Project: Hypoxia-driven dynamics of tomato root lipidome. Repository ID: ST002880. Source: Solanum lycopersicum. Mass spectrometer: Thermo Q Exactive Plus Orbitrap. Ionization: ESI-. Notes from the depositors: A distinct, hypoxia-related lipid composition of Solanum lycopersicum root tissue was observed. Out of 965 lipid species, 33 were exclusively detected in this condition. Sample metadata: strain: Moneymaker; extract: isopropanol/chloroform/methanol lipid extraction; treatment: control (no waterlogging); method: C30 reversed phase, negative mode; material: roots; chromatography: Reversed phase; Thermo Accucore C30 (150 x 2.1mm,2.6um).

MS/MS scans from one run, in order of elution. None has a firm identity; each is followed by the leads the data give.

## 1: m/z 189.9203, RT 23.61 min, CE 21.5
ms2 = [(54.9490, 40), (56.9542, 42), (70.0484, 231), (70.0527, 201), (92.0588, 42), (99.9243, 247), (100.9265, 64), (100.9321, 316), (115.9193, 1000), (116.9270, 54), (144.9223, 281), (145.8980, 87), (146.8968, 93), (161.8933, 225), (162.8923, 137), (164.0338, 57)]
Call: Likely inorganic or metal-containing ion.

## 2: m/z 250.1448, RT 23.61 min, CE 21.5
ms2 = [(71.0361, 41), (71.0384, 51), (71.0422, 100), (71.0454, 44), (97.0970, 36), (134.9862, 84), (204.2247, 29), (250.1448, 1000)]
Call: Likely inorganic or metal-containing ion. A better scan would help confirm this.

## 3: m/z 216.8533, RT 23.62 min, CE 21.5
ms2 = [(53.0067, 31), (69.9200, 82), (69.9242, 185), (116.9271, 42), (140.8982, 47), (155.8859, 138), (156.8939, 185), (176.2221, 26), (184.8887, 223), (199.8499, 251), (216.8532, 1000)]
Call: Likely inorganic or metal-containing ion. The spectrum may be mixed.

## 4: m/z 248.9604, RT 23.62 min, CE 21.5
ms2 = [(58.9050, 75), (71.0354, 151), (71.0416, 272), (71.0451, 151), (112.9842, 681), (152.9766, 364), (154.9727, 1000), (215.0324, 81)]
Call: Likely inorganic or metal-containing ion.

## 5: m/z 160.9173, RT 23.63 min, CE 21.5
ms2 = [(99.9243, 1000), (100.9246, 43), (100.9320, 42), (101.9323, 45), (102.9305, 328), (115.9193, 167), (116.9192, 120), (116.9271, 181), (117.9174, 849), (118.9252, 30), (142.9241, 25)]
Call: Likely inorganic or metal-containing ion. The spectrum may be mixed.

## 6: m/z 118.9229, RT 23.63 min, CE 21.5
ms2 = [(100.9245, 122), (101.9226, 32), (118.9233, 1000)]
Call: Likely inorganic or metal-containing ion. A better scan would help confirm this. The spectrum may be mixed.

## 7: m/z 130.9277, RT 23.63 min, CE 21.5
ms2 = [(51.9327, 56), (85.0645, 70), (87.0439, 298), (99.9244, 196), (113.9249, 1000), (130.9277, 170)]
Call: Likely inorganic or metal-containing ion.

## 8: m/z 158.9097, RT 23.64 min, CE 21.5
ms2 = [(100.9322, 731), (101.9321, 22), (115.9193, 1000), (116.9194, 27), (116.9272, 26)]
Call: Likely inorganic or metal-containing ion. The spectrum may be mixed.

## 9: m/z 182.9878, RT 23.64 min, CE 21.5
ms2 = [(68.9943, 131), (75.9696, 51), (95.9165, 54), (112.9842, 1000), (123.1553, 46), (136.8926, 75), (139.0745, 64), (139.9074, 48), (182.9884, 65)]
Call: Likely inorganic or metal-containing ion. A better scan would help confirm this.

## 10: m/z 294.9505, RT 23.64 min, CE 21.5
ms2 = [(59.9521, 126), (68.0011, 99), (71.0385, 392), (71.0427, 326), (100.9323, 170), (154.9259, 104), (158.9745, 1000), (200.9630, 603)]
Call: Likely inorganic or metal-containing ion.

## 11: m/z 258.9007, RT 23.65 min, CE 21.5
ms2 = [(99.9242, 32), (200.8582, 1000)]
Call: Likely inorganic or metal-containing ion. A better scan would help confirm this.

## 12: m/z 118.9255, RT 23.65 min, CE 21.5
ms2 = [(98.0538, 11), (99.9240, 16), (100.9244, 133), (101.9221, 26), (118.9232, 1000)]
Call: Likely inorganic or metal-containing ion. The spectrum may be mixed.

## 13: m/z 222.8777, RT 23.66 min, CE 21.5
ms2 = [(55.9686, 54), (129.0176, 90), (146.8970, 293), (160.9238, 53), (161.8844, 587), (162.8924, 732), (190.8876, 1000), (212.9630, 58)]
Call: Likely inorganic or metal-containing ion.

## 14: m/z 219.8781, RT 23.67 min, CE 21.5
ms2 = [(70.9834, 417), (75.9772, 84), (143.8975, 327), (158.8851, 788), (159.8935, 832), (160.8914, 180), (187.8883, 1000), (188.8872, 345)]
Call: Likely inorganic or metal-containing ion.

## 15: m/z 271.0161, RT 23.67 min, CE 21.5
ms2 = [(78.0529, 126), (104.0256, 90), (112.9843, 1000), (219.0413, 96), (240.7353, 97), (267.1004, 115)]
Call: Likely inorganic or metal-containing ion. A better scan would help confirm this.

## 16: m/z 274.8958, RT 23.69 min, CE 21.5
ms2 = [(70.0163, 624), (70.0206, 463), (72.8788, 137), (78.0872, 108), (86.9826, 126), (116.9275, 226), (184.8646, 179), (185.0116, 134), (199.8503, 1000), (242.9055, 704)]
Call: Likely inorganic or metal-containing ion.

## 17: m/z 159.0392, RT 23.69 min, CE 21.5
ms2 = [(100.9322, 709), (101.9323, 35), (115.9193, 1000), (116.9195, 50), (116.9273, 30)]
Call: Likely inorganic or metal-containing ion. The spectrum may be mixed.

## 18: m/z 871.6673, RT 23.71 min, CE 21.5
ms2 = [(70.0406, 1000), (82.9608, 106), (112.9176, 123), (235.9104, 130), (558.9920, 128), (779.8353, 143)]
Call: Best ion formula, uncertain: C53H91O9-. A better scan would help confirm this. Some main peaks are unassigned, so the spectrum may be mixed.

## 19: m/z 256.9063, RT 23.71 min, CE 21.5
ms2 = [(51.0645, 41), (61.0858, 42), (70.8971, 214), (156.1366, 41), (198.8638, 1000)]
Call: Likely inorganic or metal-containing ion.

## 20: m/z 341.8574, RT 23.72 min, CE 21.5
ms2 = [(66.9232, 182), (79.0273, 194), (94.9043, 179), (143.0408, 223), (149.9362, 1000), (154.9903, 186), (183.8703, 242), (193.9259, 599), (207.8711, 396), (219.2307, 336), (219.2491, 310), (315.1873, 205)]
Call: Likely inorganic or metal-containing ion.

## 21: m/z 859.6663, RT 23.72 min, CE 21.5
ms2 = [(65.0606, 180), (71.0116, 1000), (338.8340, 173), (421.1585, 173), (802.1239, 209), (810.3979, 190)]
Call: Best ion formula, uncertain: C52H91O9-. A better scan would help confirm this. Some main peaks are unassigned, so the spectrum may be mixed.

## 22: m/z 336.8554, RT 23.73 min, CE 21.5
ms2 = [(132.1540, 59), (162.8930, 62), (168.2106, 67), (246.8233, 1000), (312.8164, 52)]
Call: Likely inorganic or metal-containing ion.

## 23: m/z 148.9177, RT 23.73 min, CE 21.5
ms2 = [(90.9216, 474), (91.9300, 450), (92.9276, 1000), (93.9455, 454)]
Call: Likely inorganic or metal-containing ion.

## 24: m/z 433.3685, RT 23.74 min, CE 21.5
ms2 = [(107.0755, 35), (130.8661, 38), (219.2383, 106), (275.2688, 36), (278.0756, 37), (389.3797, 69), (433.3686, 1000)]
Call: Best ion formula, uncertain: C28H49O3-. A better scan would help confirm this.

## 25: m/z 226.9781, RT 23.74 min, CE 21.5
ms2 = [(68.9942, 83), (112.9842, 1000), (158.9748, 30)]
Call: Likely inorganic or metal-containing ion. A better scan would help confirm this.
